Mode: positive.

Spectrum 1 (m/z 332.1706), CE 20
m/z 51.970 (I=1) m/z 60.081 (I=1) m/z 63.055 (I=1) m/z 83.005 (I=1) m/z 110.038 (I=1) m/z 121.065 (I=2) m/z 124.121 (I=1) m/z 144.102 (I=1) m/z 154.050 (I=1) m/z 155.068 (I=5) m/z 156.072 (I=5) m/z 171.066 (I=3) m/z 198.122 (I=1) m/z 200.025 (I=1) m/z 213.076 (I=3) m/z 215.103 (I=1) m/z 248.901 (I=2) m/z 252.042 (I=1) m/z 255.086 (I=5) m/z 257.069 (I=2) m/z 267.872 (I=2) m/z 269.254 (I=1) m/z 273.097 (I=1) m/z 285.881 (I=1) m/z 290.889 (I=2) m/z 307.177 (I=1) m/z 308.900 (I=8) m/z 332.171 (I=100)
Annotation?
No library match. No confident formula. Precursor loses C3H9N to 273.097. Fragments with one fitting formula: 171.066 C8H11O4+, 154.050 C7H8NO3+, 144.102 C7H14NO2+, 121.065 C8H9O+, 60.081 C3H10N+.

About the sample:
Study organism: Homo sapiens
Title: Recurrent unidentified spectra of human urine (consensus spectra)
